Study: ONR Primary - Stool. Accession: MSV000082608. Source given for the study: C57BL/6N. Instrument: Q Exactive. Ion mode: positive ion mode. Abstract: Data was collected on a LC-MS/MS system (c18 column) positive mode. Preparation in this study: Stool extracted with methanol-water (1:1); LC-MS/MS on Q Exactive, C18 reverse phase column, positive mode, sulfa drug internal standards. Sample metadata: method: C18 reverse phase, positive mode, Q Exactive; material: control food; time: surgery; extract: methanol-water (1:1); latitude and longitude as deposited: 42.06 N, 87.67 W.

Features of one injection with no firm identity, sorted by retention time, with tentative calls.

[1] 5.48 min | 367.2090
very strong: [367.208 [C18H32NaO6+ (precursor)]]
strong: [251.125 [C12H20NaO4+ (C6H12O2 lost)]]
medium: [293.210 [C18H29O3+ (H3NaO3 lost)]]
weak: [275.200 [C18H27O2+ (H5NaO4 lost)], 125.096 [C8H13O+], 99.080 [C6H11O+], 97.101 [C7H13+], 81.070 [C6H9+], 71.086 [C5H11+], 67.054 [C5H7+]]
Assignment: Ion formula probably C18H32NaO6+. Estimated probability 0.53.

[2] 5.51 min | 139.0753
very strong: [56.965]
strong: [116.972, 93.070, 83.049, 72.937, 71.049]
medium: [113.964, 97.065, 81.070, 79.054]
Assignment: The ion is C8H11O2+. Much of the strong signal is not assigned to this ion.

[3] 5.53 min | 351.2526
very strong: [351.253 [C21H35O4+ (precursor)], 259.205 [C18H27O+ (C3H8O3 lost)], 147.117 [C11H15+], 135.117 [C10H15+]]
strong: [241.195 [C18H25+ (C3H10O4 lost)], 161.132 [C12H17+ (C9H18O4 lost)], 149.132 [C11H17+], 133.101 [C10H13+], 121.101 [C9H13+], 93.070 [C7H9+]]
Assignment: C21H35O4+; most likely C21H34O4 as [M+H]+. No structure assigned. Estimated probability 0.93.

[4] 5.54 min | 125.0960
very strong: [125.096 [C8H13O+ (precursor)], 84.960, 55.055 [C4H7+ (C4H6O lost)]]
strong: [102.970, 97.101 [C7H13+ (CO lost)], 97.028, 81.070 [C6H9+ (C2H4O lost)], 79.054 [C6H7+ (C2H6O lost)]]
medium: [83.049 [C5H7O+ (C3H6 lost)], 69.070 [C5H9+ (C3H4O lost)]]
Assignment: The ion is C8H13O+. Estimated probability 1.00.

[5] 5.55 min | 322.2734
very strong: [62.060 [C2H8NO+]]
medium: [322.273 [C20H36NO2+ (precursor)], 243.211 [C18H27+ (C2H9NO2 lost)], 121.101 [C9H13+], 109.101 [C8H13+], 107.085 [C8H11+], 95.085 [C7H11+], 93.070 [C7H9+], 81.070 [C6H9+], 67.054 [C5H7+]]
Assignment: A weak lead: NAE 18:3, C20H35NO2, [M+H]+. Estimated probability 0.98.

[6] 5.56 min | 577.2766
very strong: [335.258 [C21H35O3+], 261.221 [C18H29O+], 155.010 [C3H8O5P+]]
strong: [243.210 [C18H27+], 135.117 [C10H15+], 121.101 [C9H13+], 98.984 [H4O4P+], 95.085 [C7H11+], 93.070 [C7H9+], 81.070 [C6H9+]]
Assignment: Ion formula probably C27H46O11P+. Estimated probability 0.78.

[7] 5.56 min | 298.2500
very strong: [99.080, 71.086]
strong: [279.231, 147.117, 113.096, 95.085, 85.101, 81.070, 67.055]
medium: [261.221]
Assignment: Small ions: 147.117 C11H15+, 113.096 C7H13O+, 99.080 C6H11O+, 95.085 C7H11+, 85.101 C6H13+, 81.070 C6H9+, 71.086 C5H11+, 67.055 C5H7+. No confident formula. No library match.

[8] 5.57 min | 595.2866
very strong: [335.258 [C21H35O3+]]
strong: [261.221 [C18H29O+], 155.010 [C3H8O5P+], 121.101 [C9H13+], 107.086 [C8H11+], 98.984 [H4O4P+], 95.085 [C7H11+], 93.070 [C7H9+], 81.070 [C6H9+], 67.055 [C5H7+]]
Assignment: A weak lead: LPI 18:3, C27H47O12P, [M+H]+. Estimated probability 0.63.

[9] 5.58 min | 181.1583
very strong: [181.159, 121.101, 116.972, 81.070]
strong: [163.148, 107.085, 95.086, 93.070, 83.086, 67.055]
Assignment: Precursor loses H2O to 163.148. Small ions: 163.148 C12H19+, 121.101 C9H13+, 107.085 C8H11+, 95.086 C7H11+, 93.070 C7H9+, 83.086 C6H11+, 81.070 C6H9+, 67.055 C5H7+. No confident formula. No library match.

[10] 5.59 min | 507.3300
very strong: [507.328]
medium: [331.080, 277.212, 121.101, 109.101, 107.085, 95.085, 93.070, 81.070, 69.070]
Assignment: Small ions: 121.101 C9H13+, 109.101 C8H13+, 107.085 C8H11+, 95.085 C7H11+, 93.070 C7H9+, 81.070 C6H9+, 69.070 C5H9+. No confident formula. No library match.

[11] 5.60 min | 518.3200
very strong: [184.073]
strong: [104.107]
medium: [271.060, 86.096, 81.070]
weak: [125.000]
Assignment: Small ions: 104.107 C5H14NO+, 86.096 C5H12N+, 81.070 C6H9+. Ranked ion formulas (unconfirmed): C24H50NNaO7P+ (score 0.45, explains 97%). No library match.

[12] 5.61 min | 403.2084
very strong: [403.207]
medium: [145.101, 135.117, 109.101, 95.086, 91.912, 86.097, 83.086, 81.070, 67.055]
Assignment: Small ions: 145.101 C11H13+, 135.117 C10H15+, 109.101 C8H13+, 95.086 C7H11+, 86.097 C5H12N+, 83.086 C6H11+, 81.070 C6H9+, 67.055 C5H7+. Ranked ion formulas (unconfirmed): C19H35N2O3S2+ (score 0.39, explains 85%). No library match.

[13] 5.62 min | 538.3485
very strong: [184.073 [C5H15NO4P+], 104.107 [C5H14NO+]]
strong: [86.096 [C5H12N+]]
medium: [538.351 [C26H53NO8P+ (precursor)], 125.000 [C2H6O4P+]]
weak: [105.111, 83.086 [C6H11+]]
Assignment: Likely the lipid LPC 18:1;O (C26H52NO8P, [M+H]+). Estimated probability 0.89.

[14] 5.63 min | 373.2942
very strong: [109.101 [C8H13+], 97.101 [C7H13+], 95.085 [C7H11+], 83.086 [C6H11+], 81.070 [C6H9+], 71.086 [C5H11+], 69.070 [C5H9+]]
strong: [373.297 [C21H41O5+ (precursor)], 67.055 [C5H7+], 57.070 [C4H9+]]
Assignment: A weak lead: MG 18:1;O, C21H40O5, [M+H]+. Estimated probability 0.56.

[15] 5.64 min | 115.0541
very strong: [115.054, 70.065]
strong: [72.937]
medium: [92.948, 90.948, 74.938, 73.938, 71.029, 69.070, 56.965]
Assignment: No confident formula. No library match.

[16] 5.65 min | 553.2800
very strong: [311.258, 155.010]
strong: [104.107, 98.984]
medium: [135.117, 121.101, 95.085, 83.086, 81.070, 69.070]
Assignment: Small ions: 135.117 C10H15+, 121.101 C9H13+, 104.107 C5H14NO+, 95.085 C7H11+, 83.086 C6H11+, 81.070 C6H9+, 69.070 C5H9+. No confident formula. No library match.

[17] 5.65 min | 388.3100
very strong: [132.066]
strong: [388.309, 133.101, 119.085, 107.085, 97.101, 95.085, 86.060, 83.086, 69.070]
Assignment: Small ions: 133.101 C10H13+, 132.066 C5H10NO3+, 119.085 C9H11+, 107.085 C8H11+, 97.101 C7H13+, 95.085 C7H11+, 86.060 C4H8NO+, 83.086 C6H11+, 69.070 C5H9+. No confident formula. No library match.

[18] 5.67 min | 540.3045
very strong: [146.982 [C2H5NaO4P+]]
strong: [481.232 [C23H39NaO7P+ (C3H9N lost)], 335.257 [C21H35O3+], 86.096 [C5H12N+]]
medium: [540.308 [C26H48NNaO7P+ (precursor)], 184.073, 104.107 [C5H14NO+], 95.085 [C7H11+], 81.070 [C6H9+], 67.055 [C5H7+]]
Assignment: A weak lead: LPC 18:3, C26H48NO7P, [M+Na]+. Estimated probability 0.64.

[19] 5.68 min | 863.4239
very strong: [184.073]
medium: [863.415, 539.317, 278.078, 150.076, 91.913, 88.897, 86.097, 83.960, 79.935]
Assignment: Precursor loses C12H20O10 to 539.317. Small ions: 86.097 C5H12N+. No confident formula. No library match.

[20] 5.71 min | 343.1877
very strong: [343.188 [C19H28NaO4+ (precursor)]]
strong: [293.211, 81.070 [C6H9+]]
medium: [139.112 [C9H15O+], 125.096 [C8H13O+], 109.101 [C8H13+], 107.086 [C8H11+], 97.101 [C7H13+], 95.086 [C7H11+], 67.055 [C5H7+]]
Assignment: Ion formula probably C19H28NaO4+. Another ion of the same compound would help confirm this. Estimated probability 0.85.

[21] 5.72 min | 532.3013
very strong: [184.073 [C5H15NO4P+], 104.107 [C5H14NO+]]
strong: [86.096 [C5H12N+]]
medium: [125.000 [C2H6O4P+], 91.911]
weak: [513.027, 339.009, 125.096 [C8H13O+], 55.055 [C4H7+]]
Assignment: Likely the lipid PC 18:3 (C26H46NO8P, [M+H]+). Estimated probability 0.73.

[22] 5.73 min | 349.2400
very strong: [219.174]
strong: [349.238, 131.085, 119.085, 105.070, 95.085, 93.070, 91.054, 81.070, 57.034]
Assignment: Ranked ion formulas (unconfirmed): C18H37O4S+ (score 0.87, explains 96%). Top candidate: [M+H]+ of C18H36O4S. If C18H37O4S+: peaks explained: 219.174 C15H23O+, 131.085 C10H11+, 119.085 C9H11+, 105.070 C8H9+, 95.085 C7H11+, 93.070 C7H9+, 91.054 C7H7+, 81.070 C6H9+, 57.034 C3H5O+. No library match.

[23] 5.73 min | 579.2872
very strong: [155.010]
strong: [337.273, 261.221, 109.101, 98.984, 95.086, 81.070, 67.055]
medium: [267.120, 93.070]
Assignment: Small ions: 109.101 C8H13+, 95.086 C7H11+, 93.070 C7H9+, 81.070 C6H9+, 67.055 C5H7+. No confident formula. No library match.

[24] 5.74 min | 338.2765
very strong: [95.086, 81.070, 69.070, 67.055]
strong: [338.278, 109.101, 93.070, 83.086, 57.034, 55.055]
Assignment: A weak lead: MG 18:2, C21H38O4, [M+H-H2O]+. What was isolated is the M+1 isotope of that ion. Estimated probability 0.65.

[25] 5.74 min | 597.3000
very strong: [337.273 [C21H37O3+]]
strong: [98.984 [H4O4P+], 95.086 [C7H11+], 81.070 [C6H9+]]
medium: [261.036 [C6H14O9P+], 109.101 [C8H13+], 109.028 [C6H5O2+], 93.070 [C7H9+], 69.070 [C5H9+], 67.054 [C5H7+]]
Assignment: A weak lead: LPI 18:2, C27H49O12P, [M+H]+. Estimated probability 0.61.

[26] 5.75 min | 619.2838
very strong: [283.018 [C6H13NaO9P+]]
strong: [337.272 [C19H38NaO3+], 81.070 [C6H9+]]
medium: [203.052 [C6H12NaO6+], 104.107, 97.101 [C7H13+], 95.085 [C7H11+], 93.070 [C7H9+], 69.070 [C5H9+], 67.054 [C5H7+]]
Assignment: Likely the lipid LPI 18:2 (C27H49O12P, [M+Na]+). Estimated probability 0.88.

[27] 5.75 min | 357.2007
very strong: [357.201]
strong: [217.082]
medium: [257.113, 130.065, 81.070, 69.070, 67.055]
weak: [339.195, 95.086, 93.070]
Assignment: Small ions: 130.065 C9H8N+, 95.086 C7H11+, 93.070 C7H9+, 81.070 C6H9+, 69.070 C5H9+, 67.055 C5H7+. No confident formula. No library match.

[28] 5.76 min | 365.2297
very strong: [365.230 [C19H34NaO5+ (precursor)]]
medium: [333.203 [C18H30NaO4+ (CH4O lost)], 249.110 [C12H18NaO4+ (C7H16O lost)], 195.099 [C9H16NaO3+ (C10H18O2 lost)], 193.122 [C12H17O2+ (C7H17NaO3 lost)], 86.060]
weak: [211.094 [C9H16NaO4+ (C10H18O lost)], 189.112 [C9H17O4+ (C10H17NaO lost)], 125.096 [C8H13O+], 81.070 [C6H9+]]
Assignment: C19H34NaO5+; most likely C19H34O5 as [M+Na]+. No structure assigned. Another ion of the same compound would help confirm this. Estimated probability 0.80.

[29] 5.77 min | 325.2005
very strong: [109.101 [C8H13+], 95.085 [C7H11+], 62.060]
strong: [155.107 [C9H15O2+ (C9H14O3 lost)], 67.055 [C5H7+]]
medium: [137.096 [C9H13O+ (C9H16O4 lost)], 125.096 [C8H13O+], 97.101 [C7H13+], 93.070 [C7H9+], 81.070 [C6H9+]]
Assignment: Ion formula probably C18H29O5+. Estimated probability 0.85.

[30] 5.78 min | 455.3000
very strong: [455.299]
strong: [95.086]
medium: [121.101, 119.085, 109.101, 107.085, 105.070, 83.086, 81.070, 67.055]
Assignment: Ranked ion formulas (unconfirmed): C25H43O7+ (score 0.84, explains 100%). If C25H43O7+: main product ions: 121.101 C9H13+, 119.085 C9H11+, 109.101 C8H13+, 107.085 C8H11+, 105.070 C8H9+, 95.086 C7H11+, 83.086 C6H11+, 81.070 C6H9+, 67.055 C5H7+. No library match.

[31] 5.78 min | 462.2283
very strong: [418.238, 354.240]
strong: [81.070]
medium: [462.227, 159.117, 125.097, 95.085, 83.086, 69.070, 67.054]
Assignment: Precursor loses CO2 to 418.238. Small ions: 159.117 C12H15+, 125.097 C8H13O+, 95.085 C7H11+, 83.086 C6H11+, 81.070 C6H9+, 69.070 C5H9+, 67.054 C5H7+. Ranked ion formulas (unconfirmed): C23H37NNaO5S+ (score 0.11, explains 93%). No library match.

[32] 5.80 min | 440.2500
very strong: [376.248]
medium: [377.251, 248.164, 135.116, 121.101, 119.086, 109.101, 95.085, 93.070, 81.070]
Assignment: Small ions: 135.116 C10H15+, 121.101 C9H13+, 119.086 C9H11+, 109.101 C8H13+, 95.085 C7H11+, 93.070 C7H9+, 81.070 C6H9+. No confident formula. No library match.

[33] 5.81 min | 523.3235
very strong: [523.323 [C27H48NaO8+ (precursor)], 335.219 [C18H32NaO4+ (C9H16O4 lost)]]
strong: [337.273 [C21H37O3+ (C6H11NaO5 lost)], 211.094 [C9H16NaO4+]]
medium: [338.278, 198.975, 195.099 [C9H16NaO3+], 95.086 [C7H11+], 81.070 [C6H9+], 67.055 [C5H7+]]
Assignment: C27H48NaO8+; most likely C27H48O8 as [M+Na]+. No structure assigned. Estimated probability 0.75.

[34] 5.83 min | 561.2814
very strong: [337.273 [C21H37O3+], 155.010 [C3H8O5P+], 98.984 [H4O4P+], 95.085 [C7H11+]]
strong: [109.101 [C8H13+], 81.070 [C6H9+], 67.055 [C5H7+]]
medium: [109.028 [C6H5O2+], 93.070 [C7H9+], 81.034 [C5H5O+]]
Assignment: A weak lead: LPI 18:2, C27H49O12P, [M+H-2H2O]+. Estimated probability 0.56.
